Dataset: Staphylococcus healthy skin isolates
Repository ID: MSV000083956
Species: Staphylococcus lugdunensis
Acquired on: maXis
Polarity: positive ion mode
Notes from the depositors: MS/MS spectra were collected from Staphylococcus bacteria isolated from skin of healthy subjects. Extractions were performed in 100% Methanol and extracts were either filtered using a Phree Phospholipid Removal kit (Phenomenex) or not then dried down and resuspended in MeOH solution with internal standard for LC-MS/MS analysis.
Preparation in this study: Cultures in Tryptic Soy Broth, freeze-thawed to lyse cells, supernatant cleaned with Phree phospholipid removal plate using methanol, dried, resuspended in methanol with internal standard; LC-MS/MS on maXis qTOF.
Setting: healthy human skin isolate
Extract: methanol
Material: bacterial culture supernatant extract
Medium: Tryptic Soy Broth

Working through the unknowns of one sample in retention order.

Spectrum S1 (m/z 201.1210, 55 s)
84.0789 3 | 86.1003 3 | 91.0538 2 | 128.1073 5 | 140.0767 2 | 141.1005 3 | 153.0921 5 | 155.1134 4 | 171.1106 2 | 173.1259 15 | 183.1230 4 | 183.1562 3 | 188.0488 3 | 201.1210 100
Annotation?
The ion is C9H17N2O3+. This scan alone may not settle the call.

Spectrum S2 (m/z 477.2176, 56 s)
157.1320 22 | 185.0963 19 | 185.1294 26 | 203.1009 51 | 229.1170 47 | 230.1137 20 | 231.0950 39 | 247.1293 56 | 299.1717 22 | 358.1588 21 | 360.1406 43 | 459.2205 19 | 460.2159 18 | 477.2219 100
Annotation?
C19H33N4O10+; most likely C19H32N4O10 as [M+H]+. No structure assigned. This scan alone may not settle the call.
Structure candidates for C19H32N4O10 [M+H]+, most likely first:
- CC(C)C(NC(=O)C(CCC(=O)O)NC(=O)C(CCC(=O)O)NC(=O)C(N)C(C)O)C(=O)O (in silico), p=0.11
- not listed, p=0.89
Annotated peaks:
- 157.1320 C8H17N2O+
- 185.0963 C13H13O+
- 185.1294 C9H17N2O2+
- 203.1009 C8H15N2O4+
- 229.1170 C10H17N2O4+
- 230.1137 C9H16N3O4+
- 247.1293 C10H19N2O5+
- 358.1588 C15H24N3O7+
- 360.1406 C14H22N3O8+
- 477.2219 C19H33N4O10+ (precursor)

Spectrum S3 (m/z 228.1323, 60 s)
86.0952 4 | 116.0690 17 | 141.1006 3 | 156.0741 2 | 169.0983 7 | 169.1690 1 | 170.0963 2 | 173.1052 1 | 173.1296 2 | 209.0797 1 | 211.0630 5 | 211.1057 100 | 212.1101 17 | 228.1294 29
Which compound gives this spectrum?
C10H18N3O3+; most likely C10H17N3O3 as [M+H]+. No structure assigned.
Structure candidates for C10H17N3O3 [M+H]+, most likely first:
- Cordycedipeptide A, CCC(C)C1NC(=O)C(CC(N)=O)NC1=O, p=0.34
- CC(C)CC1NC(=O)C(CC(N)=O)NC1=O, p=0.12
- not listed, p=0.54
Annotated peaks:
- 116.0690 C5H10NO2+
- 169.0983 C8H13N2O2+ (C2H5NO lost)
- 211.1057 C10H15N2O3+ (NH3 lost)

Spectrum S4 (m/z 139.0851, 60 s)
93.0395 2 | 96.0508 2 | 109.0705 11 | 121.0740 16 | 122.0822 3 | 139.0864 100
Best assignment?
C7H11N2O+; most likely C7H10N2O as [M+H]+. No structure assigned. This scan alone may not settle the call.
Structure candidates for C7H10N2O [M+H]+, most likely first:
- 2-(3-methylpyrazin-2-yl)ethanol, Cc1nccnc1CCO, p=0.27
- 2-(6-methylpyrazin-2-yl)ethanol, Cc1cncc(CCO)n1, p=0.19
- 2-(5-methylpyrazin-2-yl)ethanol, Cc1cnc(CCO)cn1, p=0.04
- 3-(2-methyl-1H-imidazol-5-yl)prop-2-en-1-ol, Cc1ncc(C=CCO)[nH]1, p=0.03
- not listed, p=0.47
Annotated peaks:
- 121.0740 C7H9N2+ (H2O lost)
- 139.0864 C7H11N2O+ (precursor)

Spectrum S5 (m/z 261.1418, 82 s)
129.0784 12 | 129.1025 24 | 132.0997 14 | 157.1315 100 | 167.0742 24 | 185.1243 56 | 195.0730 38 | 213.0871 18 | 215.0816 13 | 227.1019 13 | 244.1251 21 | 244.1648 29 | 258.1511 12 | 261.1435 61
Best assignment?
The ion is C11H21N2O5+. This scan alone may not settle the call.

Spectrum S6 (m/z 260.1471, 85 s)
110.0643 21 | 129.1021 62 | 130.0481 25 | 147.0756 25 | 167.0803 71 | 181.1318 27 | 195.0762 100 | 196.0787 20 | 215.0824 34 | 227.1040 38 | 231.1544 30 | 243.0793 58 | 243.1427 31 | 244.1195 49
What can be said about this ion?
Ion formula probably C12H22NO5+. This scan alone may not settle the call. Some main peaks are unassigned, so the spectrum may be mixed.

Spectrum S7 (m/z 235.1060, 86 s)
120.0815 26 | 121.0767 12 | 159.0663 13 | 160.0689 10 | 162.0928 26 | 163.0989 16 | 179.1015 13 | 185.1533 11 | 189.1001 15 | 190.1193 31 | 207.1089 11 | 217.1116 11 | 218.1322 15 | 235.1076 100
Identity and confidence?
Ion formula probably C12H15N2O3+. This scan alone may not settle the call.

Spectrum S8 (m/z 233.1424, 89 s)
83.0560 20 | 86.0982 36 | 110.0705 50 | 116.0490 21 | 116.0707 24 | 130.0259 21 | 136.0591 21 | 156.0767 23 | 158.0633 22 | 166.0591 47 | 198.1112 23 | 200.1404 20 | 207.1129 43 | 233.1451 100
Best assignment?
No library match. Formula: undetermined. Fragments with one fitting formula: 86.0982 C5H12N+. Commonly read as 86.0982 (leucine or isoleucine immonium), though other structures fit.
